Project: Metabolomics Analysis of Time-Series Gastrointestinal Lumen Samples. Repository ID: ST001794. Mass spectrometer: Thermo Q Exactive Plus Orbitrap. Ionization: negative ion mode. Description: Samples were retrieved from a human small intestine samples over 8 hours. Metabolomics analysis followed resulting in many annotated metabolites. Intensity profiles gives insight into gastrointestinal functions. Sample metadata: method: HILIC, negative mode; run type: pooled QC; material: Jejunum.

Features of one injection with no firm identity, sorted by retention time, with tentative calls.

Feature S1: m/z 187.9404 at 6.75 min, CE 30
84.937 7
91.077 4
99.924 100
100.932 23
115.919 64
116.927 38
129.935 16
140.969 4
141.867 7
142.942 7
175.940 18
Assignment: Reads as inorganic or metal-containing ion.

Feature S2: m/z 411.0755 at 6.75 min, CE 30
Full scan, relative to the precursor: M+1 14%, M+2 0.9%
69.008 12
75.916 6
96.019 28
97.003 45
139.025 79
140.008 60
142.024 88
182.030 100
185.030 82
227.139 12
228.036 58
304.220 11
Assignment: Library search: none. No formula scored well. Small ions: 96.019 C3H2N3O-, 69.008 C2HN2O-.

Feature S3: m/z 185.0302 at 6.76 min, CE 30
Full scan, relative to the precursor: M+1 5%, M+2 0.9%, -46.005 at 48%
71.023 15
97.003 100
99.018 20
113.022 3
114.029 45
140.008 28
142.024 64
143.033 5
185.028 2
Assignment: Ion formula probably C5H5N4O4-.
Annotated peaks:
- 71.023 = C2H3N2O-
- 97.003 = C3HN2O2- (C2H4N2O2 lost)
- 99.018 = C3H3N2O2- (C2H2N2O2 lost)
- 114.029 = C3H4N3O2- (C2HNO2 lost)
- 140.008 = C4H2N3O3- (CH3NO lost)
- 142.024 = C4H4N3O3- (HNCO lost)
- 185.028 = C5H5N4O4- precursor

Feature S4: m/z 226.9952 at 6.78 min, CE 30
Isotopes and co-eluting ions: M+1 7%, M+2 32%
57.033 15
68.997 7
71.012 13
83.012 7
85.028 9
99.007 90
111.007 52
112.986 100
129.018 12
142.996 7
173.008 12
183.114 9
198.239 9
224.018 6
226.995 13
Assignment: C6H8ClO7-; most likely C6H9ClO7 as [M-H]-. No structure assigned.
Annotated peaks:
- 57.033 = C3H5O-
- 68.997 = C3HO2-
- 71.012 = C3H3O2-
- 83.012 = C4H3O2-
- 85.028 = C4H5O2-
- 99.007 = C4H3O3-
- 111.007 = C5H3O3-
- 112.986 = C4HO4-
- 129.018 = C5H5O4- (CH3ClO3 lost)
- 142.996 = C5H3O5- (CH5ClO2 lost)
- 173.008 = C6H5O6- (H3ClO lost)
- 226.995 = C6H8ClO7- precursor
Candidates, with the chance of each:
- O=C1OC(C(O)CO)C2(O)OC12O as [M+Cl]- (0.08)
- 5-[(1S)-1,2-dihydroxyethyl]-4-hydroperoxyoxolane-2,3-dione, O=C1OC(C(O)CO)C(OO)C1=O as [M+Cl]- (0.07)
- 5-[(1S)-1,2-dihydroxyethyl]-3,3-dihydroxyoxolane-2,4-dione, O=C1OC(C(O)CO)C(=O)C1(O)O as [M+Cl]- (0.06)
- O=C(O)C(O)C(O)C(Cl)C(O)C(=O)O as [M-H]- (in silico) (0.04)
- not listed (0.75)

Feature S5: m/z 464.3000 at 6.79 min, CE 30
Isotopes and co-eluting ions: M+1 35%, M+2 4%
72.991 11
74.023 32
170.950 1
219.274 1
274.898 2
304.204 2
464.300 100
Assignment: Likely glycocholic acid, CC(CCC(=O)NCC(=O)O)C1CCC2C3C(O)CC4CC(O)CCC4(C)C3CC(O)C12C or a close isomer (C26H43NO6, [M-H]-). Likely class: Steroids and steroid derivatives.
Annotated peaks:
- 72.991 = C2HO3-
- 74.023 = C2H4NO2-
- 464.300 = C26H42NO6- precursor
Candidates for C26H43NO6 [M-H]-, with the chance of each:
- CC(CCC(=O)NCC(=O)O)C1CCC2C3CC(O)C4CC(O)CCC4(C)C3CC(O)C12C (0.07)
- glycocholic acid, CC(CCC(=O)NCC(=O)O)C1CCC2C3C(O)CC4CC(O)CCC4(C)C3CC(O)C12C (0.06)
- glycohyocholic acid, CC(CCC(=O)NCC(=O)O)C1CCC2C3C(O)C(O)C4CC(O)CCC4(C)C3CCC12C (0.04)
- CC(CCC(=O)NCC(=O)O)C1CCC2C3(O)CCC4CC(O)CCC4(C)C3CC(O)C12C (0.04)
- not listed (0.79)

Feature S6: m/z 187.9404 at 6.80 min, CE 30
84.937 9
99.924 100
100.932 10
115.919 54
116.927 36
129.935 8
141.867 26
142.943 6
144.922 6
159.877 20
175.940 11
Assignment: Reads as inorganic or metal-containing ion.

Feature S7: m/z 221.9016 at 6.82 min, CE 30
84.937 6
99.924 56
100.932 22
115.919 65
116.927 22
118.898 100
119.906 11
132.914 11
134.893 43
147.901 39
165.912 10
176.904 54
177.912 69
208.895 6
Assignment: Reads as inorganic or metal-containing ion.

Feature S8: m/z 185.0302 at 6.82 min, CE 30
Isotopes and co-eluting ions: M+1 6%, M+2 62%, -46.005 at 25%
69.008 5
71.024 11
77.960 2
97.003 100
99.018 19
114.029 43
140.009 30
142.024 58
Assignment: Ion formula probably C5H5N4O4-.
Annotated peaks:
- 69.008 = C2HN2O-
- 71.024 = C2H3N2O-
- 97.003 = C3HN2O2- (C2H4N2O2 lost)
- 99.018 = C3H3N2O2- (C2H2N2O2 lost)
- 114.029 = C3H4N3O2- (C2HNO2 lost)
- 140.009 = C4H2N3O3- (CH3NO lost)
- 142.024 = C4H4N3O3- (HNCO lost)

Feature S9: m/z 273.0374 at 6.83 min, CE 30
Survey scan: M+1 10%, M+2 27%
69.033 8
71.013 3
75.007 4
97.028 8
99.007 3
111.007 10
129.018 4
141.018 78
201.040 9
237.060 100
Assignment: C8H14ClO8-; most likely C8H14O8 as [M+Cl]-. No structure assigned.
Annotated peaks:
- 69.033 = C4H5O-
- 97.028 = C5H5O2-
- 111.007 = C5H3O3-
- 141.018 = C6H5O4-
- 201.040 = C8H9O6- (H5ClO2 lost)
- 237.060 = C8H13O8- (HCl lost)
Candidates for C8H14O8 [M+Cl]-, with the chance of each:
- 3,4,5-trihydroxy-6-(1,2,3-trihydroxypropyl)oxan-2-one, O=C1OC(C(O)C(O)CO)C(O)C(O)C1O (0.09)
- O=C1OC(C(O)C(O)C(O)CO)C(O)C1O (0.09)
- O=C(O)C(=O)CC(O)C(O)C(O)C(O)CO (0.05)
- 1,2,3,6,7,8-hexahydroxyoctane-4,5-dione, O=C(C(=O)C(O)C(O)CO)C(O)C(O)CO (0.05)
- 3-Deoxy-manno-oct-2-ulosonic acid, O=C(O)C1(O)CC(O)C(O)C(C(O)CO)O1 (0.05)
- not listed (0.67)

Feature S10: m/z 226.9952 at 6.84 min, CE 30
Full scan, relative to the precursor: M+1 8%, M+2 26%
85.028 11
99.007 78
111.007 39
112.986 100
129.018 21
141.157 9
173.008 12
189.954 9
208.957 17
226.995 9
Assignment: C6H8ClO7-; most likely C6H9ClO7 as [M-H]-. No structure assigned.
Annotated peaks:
- 85.028 = C4H5O2-
- 99.007 = C4H3O3-
- 111.007 = C5H3O3-
- 112.986 = C4HO4-
- 129.018 = C5H5O4- (CH3ClO3 lost)
- 173.008 = C6H5O6- (H3ClO lost)
- 226.995 = C6H8ClO7- precursor
Candidates, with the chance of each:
- O=C1OC(C(O)CO)C2(O)OC12O as [M+Cl]- (0.08)
- 5-[(1S)-1,2-dihydroxyethyl]-4-hydroperoxyoxolane-2,3-dione, O=C1OC(C(O)CO)C(OO)C1=O as [M+Cl]- (0.07)
- 5-[(1S)-1,2-dihydroxyethyl]-3,3-dihydroxyoxolane-2,4-dione, O=C1OC(C(O)CO)C(=O)C1(O)O as [M+Cl]- (0.06)
- O=C(O)C(O)C(O)C(Cl)C(O)C(=O)O as [M-H]- (in silico) (0.04)
- not listed (0.75)

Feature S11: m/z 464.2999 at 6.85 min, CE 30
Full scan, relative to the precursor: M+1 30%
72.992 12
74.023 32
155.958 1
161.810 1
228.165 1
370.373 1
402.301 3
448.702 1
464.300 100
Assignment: [M-H]- of C26H43NO6; best candidate, uncertain: glycocholic acid, CC(CCC(=O)NCC(=O)O)C1CCC2C3C(O)CC4CC(O)CCC4(C)C3CC(O)C12C. Likely class: Steroids and steroid derivatives.
Annotated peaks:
- 72.992 = C2HO3-
- 74.023 = C2H4NO2-
- 464.300 = C26H42NO6- precursor
Candidates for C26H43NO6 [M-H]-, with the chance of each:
- glycocholic acid, CC(CCC(=O)NCC(=O)O)C1CCC2C3C(O)CC4CC(O)CCC4(C)C3CC(O)C12C (0.60)
- glycohyocholic acid, CC(CCC(=O)NCC(=O)O)C1CCC2C3C(O)C(O)C4CC(O)CCC4(C)C3CCC12C (0.04)
- not listed (0.36)

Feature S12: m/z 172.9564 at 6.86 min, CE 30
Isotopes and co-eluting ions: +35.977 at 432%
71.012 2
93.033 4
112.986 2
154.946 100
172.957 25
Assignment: Reads as inorganic or metal-containing ion.

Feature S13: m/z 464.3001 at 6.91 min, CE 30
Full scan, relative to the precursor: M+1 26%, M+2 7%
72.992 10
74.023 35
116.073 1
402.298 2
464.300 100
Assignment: [M-H]- of C26H43NO6; best candidate, uncertain: glycocholic acid, CC(CCC(=O)NCC(=O)O)C1CCC2C3C(O)CC4CC(O)CCC4(C)C3CC(O)C12C. Likely class: Steroids and steroid derivatives.
Annotated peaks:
- 72.992 = C2HO3-
- 74.023 = C2H4NO2-
- 402.298 = C25H40NO3- (CH2O3 lost)
- 464.300 = C26H42NO6- precursor
Candidates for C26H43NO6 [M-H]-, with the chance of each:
- glycocholic acid, CC(CCC(=O)NCC(=O)O)C1CCC2C3C(O)CC4CC(O)CCC4(C)C3CC(O)C12C (0.60)
- glycohyocholic acid, CC(CCC(=O)NCC(=O)O)C1CCC2C3C(O)C(O)C4CC(O)CCC4(C)C3CCC12C (0.04)
- not listed (0.36)

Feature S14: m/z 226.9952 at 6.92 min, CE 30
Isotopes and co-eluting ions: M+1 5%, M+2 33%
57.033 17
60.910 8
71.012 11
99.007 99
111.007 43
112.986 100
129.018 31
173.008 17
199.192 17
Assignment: C6H8ClO7-; most likely C6H9ClO7 as [M-H]-. No structure assigned.
Annotated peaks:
- 57.033 = C3H5O-
- 71.012 = C3H3O2-
- 99.007 = C4H3O3-
- 111.007 = C5H3O3-
- 112.986 = C4HO4-
- 129.018 = C5H5O4- (CH3ClO3 lost)
- 173.008 = C6H5O6- (H3ClO lost)
Candidates, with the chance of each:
- O=C1OC(C(O)CO)C2(O)OC12O as [M+Cl]- (0.08)
- 5-[(1S)-1,2-dihydroxyethyl]-4-hydroperoxyoxolane-2,3-dione, O=C1OC(C(O)CO)C(OO)C1=O as [M+Cl]- (0.07)
- 5-[(1S)-1,2-dihydroxyethyl]-3,3-dihydroxyoxolane-2,4-dione, O=C1OC(C(O)CO)C(=O)C1(O)O as [M+Cl]- (0.06)
- O=C(O)C(O)C(O)C(Cl)C(O)C(=O)O as [M-H]- (in silico) (0.04)
- not listed (0.75)

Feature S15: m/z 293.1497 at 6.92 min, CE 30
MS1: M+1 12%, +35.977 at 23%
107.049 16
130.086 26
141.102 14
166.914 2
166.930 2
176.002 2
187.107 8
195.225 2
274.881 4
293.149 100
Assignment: Tentatively H-Tyr-Leu-OH, CC(C)CC(NC(=O)C(N)Cc1ccc(O)cc1)C(=O)O or a related isomer (C15H22N2O4, [M-H]-). Likely class: Carboxylic acids and derivatives.
Annotated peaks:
- 107.049 = C7H7O-
- 130.086 = C6H12NO2-
- 141.102 = C7H13N2O-
- 187.107 = C8H15N2O3-
- 293.149 = C15H21N2O4- precursor
Candidates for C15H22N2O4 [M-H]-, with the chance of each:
- H-Tyr-Leu-OH, CC(C)CC(NC(=O)C(N)Cc1ccc(O)cc1)C(=O)O (0.53)
- H-Tyr-Ile-OH, CCC(C)C(NC(=O)C(N)Cc1ccc(O)cc1)C(=O)O (0.34)
- not listed (0.13)
